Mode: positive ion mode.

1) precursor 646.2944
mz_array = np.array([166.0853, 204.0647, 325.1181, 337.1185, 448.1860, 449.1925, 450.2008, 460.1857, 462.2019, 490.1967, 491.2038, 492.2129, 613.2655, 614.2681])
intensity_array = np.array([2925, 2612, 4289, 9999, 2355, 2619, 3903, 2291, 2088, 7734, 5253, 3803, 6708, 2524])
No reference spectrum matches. No formula scored well. Retention time: 305 s.

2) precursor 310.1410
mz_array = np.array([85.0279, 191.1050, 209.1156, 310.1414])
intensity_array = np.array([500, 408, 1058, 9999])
ion = ["C4H5O2+", "C12H15O2+", "C12H17O3+", "C17H21NNaO3+ precursor"]
Likely Piperanine, O=C(C=CCCc1ccc2c(c1)OCO2)N1CCCCC1 (C17H21NO3, [M+Na]+). Likely class: Benzodioxoles. This ion alone may not settle the call. (p = 0.79). Retention time: 356 s.

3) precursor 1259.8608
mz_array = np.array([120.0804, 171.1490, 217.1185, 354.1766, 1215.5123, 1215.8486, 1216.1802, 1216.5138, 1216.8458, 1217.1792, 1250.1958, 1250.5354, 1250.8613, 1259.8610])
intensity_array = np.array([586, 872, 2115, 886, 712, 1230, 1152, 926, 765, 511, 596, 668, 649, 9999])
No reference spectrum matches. No formula scored well. Fragments with one fitting formula: 171.1490 C9H19N2O+, 120.0804 C8H10N+. Commonly read as 120.0804 (phenylalanine immonium), though other structures fit. Retention time: 329 s.

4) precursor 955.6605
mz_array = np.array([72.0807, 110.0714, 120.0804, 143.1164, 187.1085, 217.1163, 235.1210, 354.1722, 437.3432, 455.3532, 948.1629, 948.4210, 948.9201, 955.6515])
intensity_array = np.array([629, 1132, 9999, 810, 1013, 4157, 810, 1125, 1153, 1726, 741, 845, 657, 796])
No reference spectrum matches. No formula scored well. Fragments with one fitting formula: 120.0804 C8H10N+, 72.0807 C4H10N+. Commonly read as 120.0804 (phenylalanine immonium), though other structures fit. Retention time: 301 s.

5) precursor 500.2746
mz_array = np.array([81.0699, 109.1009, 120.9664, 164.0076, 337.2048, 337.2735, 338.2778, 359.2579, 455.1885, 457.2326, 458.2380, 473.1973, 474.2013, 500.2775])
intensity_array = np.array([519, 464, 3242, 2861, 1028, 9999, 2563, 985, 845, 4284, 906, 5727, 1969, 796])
ion = ["C6H9+", "C8H13+", "", "C2H8NNaO4P+", "", "C21H37O3+", "", "", "", "C21H39NaO7P+", "", "", "", "C23H44NNaO7P+ precursor"]
Probably LPE 18:2, C23H44NO7P, as [M+Na]+. (p = 0.89). Retention time: 400 s.

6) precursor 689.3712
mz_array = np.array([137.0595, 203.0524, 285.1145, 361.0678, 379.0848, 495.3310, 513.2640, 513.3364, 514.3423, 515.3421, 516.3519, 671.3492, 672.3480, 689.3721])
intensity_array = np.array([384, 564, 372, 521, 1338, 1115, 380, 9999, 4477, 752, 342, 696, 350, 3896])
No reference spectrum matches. No formula scored well. Precursor loses C6H8O6 to 513.3364. Retention time: 306 s.

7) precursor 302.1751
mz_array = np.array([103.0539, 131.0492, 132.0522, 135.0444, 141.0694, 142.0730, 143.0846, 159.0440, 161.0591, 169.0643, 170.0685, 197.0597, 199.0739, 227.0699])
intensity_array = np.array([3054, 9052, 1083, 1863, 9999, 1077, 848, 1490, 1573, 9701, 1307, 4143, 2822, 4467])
ion = ["C8H7+", "C9H7O+", "", "C8H7O2+", "C11H9+", "", "C11H11+", "C10H7O2+", "C10H9O2+", "C12H9O+", "", "", "C13H11O2+", ""]
Best ion formula, uncertain: C18H24NO3+. (p = 0.57). Retention time: 381 s.

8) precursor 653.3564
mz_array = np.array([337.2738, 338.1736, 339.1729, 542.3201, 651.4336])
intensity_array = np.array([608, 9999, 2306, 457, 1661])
ion = ["C21H37O3+", "C21H24NO3+", "C25H23O+", "C33H45NNaO4+", ""]
Likely piperettine, O=C(CCCCC=Cc1ccc2c(c1)OCO2)N1CCCCC1 (C19H25NO3, [2M+Na]+). This ion alone may not settle the call. (p = 0.73). Retention time: 402 s.

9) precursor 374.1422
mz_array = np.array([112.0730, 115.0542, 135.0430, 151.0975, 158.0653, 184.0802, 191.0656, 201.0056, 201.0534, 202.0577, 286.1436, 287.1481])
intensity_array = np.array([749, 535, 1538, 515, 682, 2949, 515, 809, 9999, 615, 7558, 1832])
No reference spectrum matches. No formula scored well. Fragments with one fitting formula: 151.0975 C7H11N4+, 115.0542 C9H7+. Retention time: 368 s.

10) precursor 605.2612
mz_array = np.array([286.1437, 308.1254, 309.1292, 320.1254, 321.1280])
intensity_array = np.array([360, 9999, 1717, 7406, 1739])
ion = ["", "C17H19NNaO3+", "", "C18H19NNaO3+", ""]
C35H38N2NaO6+; most likely C35H38N2O6 as [M+Na]+. No structure assigned. This ion alone may not settle the call. (p = 0.85). Retention time: 370 s.

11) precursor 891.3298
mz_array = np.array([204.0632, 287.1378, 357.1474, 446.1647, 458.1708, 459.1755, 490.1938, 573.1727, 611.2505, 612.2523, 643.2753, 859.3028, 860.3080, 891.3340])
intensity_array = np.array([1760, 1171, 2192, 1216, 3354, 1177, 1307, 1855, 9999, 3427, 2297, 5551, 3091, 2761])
ion = ["C9H8N4O2+•", "C16H19N2O3+", "C24H21O3+", "", "", "", "C27H28N3O6+", "C32H29O10+", "", "", "", "C43H47N4O15+", "C43H48N4O15+•", "C44H51N4O16+ precursor"]
[M+H]+ of C44H50N4O16; probably Ep-PxB-4, C=CC1=C(C)C(=Cc2[nH]c(C3c4[nH]c(Cc5[nH]c(C=O)c(C)c5CCOC5OC(COC(=O)CC(=O)O)C(O)C(O)C5O)c(C)c4C(=O)C3C(=O)OC)c(CCC(=O)O)c2C)NC1=O or a near isomer. (p = 0.76). Retention time: 308 s.
Ranked candidates for C44H50N4O16 [M+H]+: Ep-PxB-4, C=CC1=C(C)C(=Cc2[nH]c(C3c4[nH]c(Cc5[nH]c(C=O)c(C)c5CCOC5OC(COC(=O)CC(=O)O)C(O)C(O)C5O)c(C)c4C(=O)C3C(=O)OC)c(CCC(=O)O)c2C)NC1=O (0.76); other (0.24)

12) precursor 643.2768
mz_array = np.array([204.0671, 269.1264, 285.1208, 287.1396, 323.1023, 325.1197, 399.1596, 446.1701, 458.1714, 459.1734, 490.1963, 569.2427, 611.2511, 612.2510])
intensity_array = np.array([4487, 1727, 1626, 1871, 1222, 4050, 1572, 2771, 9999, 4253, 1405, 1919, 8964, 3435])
ion = ["C14H8N2+•", "C16H17N2O2+", "C13H19NO6+•", "C19H17N3+•", "C18H15N2O4+", "C21H15N3O+•", "C29H21NO+•", "C25H24N3O5+", "", "", "C27H28N3O6+", "", "", ""]
Tentatively Ep-PxB-6, C=CC1=C(C)C(=Cc2[nH]c(C3c4[nH]c(Cc5[nH]c(C=O)c(C)c5CCO)c(C)c4C(=O)C3C(=O)OC)c(CCC(=O)O)c2C)NC1=O (C35H38N4O8, [M+H]+). Likely class: Tetrapyrroles and derivatives. (p = 0.66). Retention time: 330 s.
Ranked candidates for C35H38N4O8 [M+H]+: Ep-PxB-6, C=CC1=C(C)C(=Cc2[nH]c(C3c4[nH]c(Cc5[nH]c(C=O)c(C)c5CCO)c(C)c4C(=O)C3C(=O)OC)c(CCC(=O)O)c2C)NC1=O (0.66); other (0.34)

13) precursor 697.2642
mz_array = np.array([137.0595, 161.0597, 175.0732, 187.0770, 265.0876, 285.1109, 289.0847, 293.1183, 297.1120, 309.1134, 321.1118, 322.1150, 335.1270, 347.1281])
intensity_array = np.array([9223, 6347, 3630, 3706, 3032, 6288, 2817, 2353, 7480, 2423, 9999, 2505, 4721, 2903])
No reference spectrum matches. No formula scored well. Fragments with one fitting formula: 137.0595 C8H9O2+. Retention time: 309 s.

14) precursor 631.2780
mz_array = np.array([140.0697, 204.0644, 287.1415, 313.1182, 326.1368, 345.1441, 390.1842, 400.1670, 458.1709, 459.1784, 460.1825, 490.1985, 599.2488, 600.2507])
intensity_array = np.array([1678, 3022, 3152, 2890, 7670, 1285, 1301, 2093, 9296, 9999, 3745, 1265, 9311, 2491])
ion = ["C7H10NO2+", "C11H10NO3+", "C21H19O+", "C17H17N2O4+", "C19H20NO4+", "C18H21N2O5+", "", "C26H24O4+•", "", "C28H27O6+", "", "C32H28NO4+", "C33H35N4O7+", ""]
Tentatively C=CC1=C(C)C(=Cc2[nH]c(C3c4[nH]c(CC5NC(=O)C(C)=C5CCO)c(C)c4C(=O)C3C(=O)OC)c(CCC(=O)O)c2C)NC1=O (C34H38N4O8, [M+H]+). Likely class: Tetrapyrroles and derivatives. (p = 0.65). Retention time: 313 s.
Ranked candidates for C34H38N4O8 [M+H]+: C=CC1=C(C)C(=Cc2[nH]c(C3c4[nH]c(CC5NC(=O)C(C)=C5CCO)c(C)c4C(=O)C3C(=O)OC)c(CCC(=O)O)c2C)NC1=O (0.65); C=CC1=C(C)C(c2[nH]c(C3c4[nH]c(Cc5[nH]c(C=O)c(C)c5CCO)c(C)c4C(=O)C3C(=O)OC)c(CCC(=O)O)c2C)NC1=O (0.04); other (0.31)

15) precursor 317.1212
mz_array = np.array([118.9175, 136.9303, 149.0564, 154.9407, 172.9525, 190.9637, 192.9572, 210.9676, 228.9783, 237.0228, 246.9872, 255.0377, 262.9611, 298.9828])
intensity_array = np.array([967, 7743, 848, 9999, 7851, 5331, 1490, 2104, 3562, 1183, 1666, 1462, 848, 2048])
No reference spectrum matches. No formula scored well. Retention time: 371 s.

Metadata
Source given for the study: food fermentation metagenome
Acquired on: maXis
Preparation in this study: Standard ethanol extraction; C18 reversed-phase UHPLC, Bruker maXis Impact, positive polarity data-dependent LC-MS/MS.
Run details: extract: ethanol; dose: 7 uL injection; method: maXis Impact, C18 RP-UHPLC, positive mode LC-MS/MS
Project: GFOP - Food - Plate4 fermented
